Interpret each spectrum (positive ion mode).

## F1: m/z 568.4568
57.0705	12 C4H9+
69.0705	2
74.0970	100
75.1003	5
81.0704	5 C6H9+
85.0651	2
89.0602	46
93.0703	2
95.0860	6 C7H11+
107.0859	4 C8H11+
109.1013	4 C8H13+
119.0857	3
121.1013	4
123.1171	3
133.0861	19
133.1015	4
135.1168	3
147.1171	3
149.1322	2
159.1166	2
161.1324	2
173.1327	3
177.1119	6
187.1120	2
191.1795	6 C14H23+
ID: Ion formula probably C33H62NO6+. The call may need more than this one scan. RT 10.7 min.

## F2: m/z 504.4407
50.0493	4
57.0706	12 C4H9+
68.9505	3
69.0704	6 C5H9+
74.0970	100
81.0703	8 C6H9+
89.0600	4
93.0699	5 C7H9+
95.0857	5 C7H11+
109.1012	5 C8H13+
112.1487	3
121.1009	4
135.1166	5
147.1169	4
159.1156	3
187.1107	3
191.1798	7 C14H23+
217.0641	28
236.1844	3
240.8874	3
299.2885	3
303.3112	5
303.3434	4
457.7668	4
ID: Ion formula probably C32H58NO3+. RT 10.7 min.

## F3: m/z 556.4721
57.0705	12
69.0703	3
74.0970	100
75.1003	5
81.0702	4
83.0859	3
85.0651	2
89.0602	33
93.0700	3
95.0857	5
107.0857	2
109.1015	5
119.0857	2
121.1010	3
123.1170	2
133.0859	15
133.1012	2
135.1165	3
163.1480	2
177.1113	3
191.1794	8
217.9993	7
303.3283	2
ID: Low-mass fragments fit 95.0857 C7H11+, 89.0602 C4H9O2+. Commonly read as 89.0602 (polyethylene glycol unit), though other structures fit. No confident formula. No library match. RT 10.7 min.

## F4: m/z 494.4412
57.0705	13 C4H9+
71.0859	2
74.0970	100
75.1001	4
81.0699	2
89.0602	43
95.0859	4
109.1013	4
133.0860	20
135.1169	3
177.1123	6
191.1793	2
222.7892	3
283.1752	5
ID: Ion formula probably C27H60NO6+. RT 10.8 min.

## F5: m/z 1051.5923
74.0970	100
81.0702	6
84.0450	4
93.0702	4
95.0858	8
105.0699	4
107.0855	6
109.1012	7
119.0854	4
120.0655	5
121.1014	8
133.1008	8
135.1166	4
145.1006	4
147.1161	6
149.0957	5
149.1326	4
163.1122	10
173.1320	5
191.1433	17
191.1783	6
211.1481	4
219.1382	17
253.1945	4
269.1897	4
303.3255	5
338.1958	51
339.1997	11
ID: Low-mass fragments fit 163.1122 C11H15O+, 149.0957 C10H13O+, 120.0655 C4H10NO3+, 109.1012 C8H13+, 107.0855 C8H11+, 95.0858 C7H11+, 81.0702 C6H9+. No confident formula. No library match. RT 10.8 min.

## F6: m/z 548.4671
57.0705	10 C4H9+
59.0498	5 C3H7O+
67.0546	3
69.0707	4
71.0496	3
74.0970	100
75.1004	4
81.0704	5 C6H9+
83.0860	3
89.0601	3
93.0700	4 C7H9+
95.0860	7 C7H11+
105.0704	3
107.0857	8 C8H11+
109.1013	9 C8H13+
119.0858	4 C9H11+
121.1014	6
123.1167	5 C9H15+
133.1014	3
135.1169	7
145.1019	3
149.1327	4 C11H17+
163.1481	4
171.1161	3
173.1323	3
175.1481	3
191.1789	19 C14H23+
192.1829	4
ID: Ion formula probably C34H62NO4+. RT 10.8 min.

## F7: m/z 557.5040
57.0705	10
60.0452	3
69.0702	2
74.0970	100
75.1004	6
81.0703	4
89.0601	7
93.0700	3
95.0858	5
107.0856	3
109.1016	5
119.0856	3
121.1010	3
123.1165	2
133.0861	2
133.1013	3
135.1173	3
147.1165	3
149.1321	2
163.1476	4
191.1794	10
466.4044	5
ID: Low-mass fragments fit 109.1016 C8H13+, 95.0858 C7H11+, 89.0601 C4H9O2+. No confident formula. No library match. RT 10.8 min.

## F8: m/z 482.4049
60.0450	44
69.0704	12 C5H9+
74.0970	22
81.0704	22 C6H9+
83.0861	11 C6H11+
89.0601	100
93.0702	12 C7H9+
95.0859	34 C7H11+
107.0859	18 C8H11+
109.1015	31 C8H13+
119.0856	20 C9H11+
121.1012	18
123.1168	12 C9H15+
133.0856	47
133.1009	19
135.1167	23
147.1170	15
149.1324	18 C11H17+
150.0911	14 C9H12NO+
163.1480	35 C12H19+
187.1478	12 C14H19+
191.1794	53 C14H23+
201.1642	12 C15H21+
215.1792	17 C16H23+
217.1954	13 C16H25+
283.1756	14 C12H27O7+ (C13H29N lost)
407.3676	14
466.4037	23
ID: Composition C25H56NO7+; not identified further. Class: Organooxygen compounds. This scan alone may not settle the call. RT 10.8 min.

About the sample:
Source given for the study: environmental samples
MS platform: Q Exactive HF
Preparation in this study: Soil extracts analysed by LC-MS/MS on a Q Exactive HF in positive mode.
This injection: setting: forest; material: forest soil; method: positive mode LC-MS/MS, Q Exactive HF
Project: Tuebingen Forest Soil Meta-Metabolome
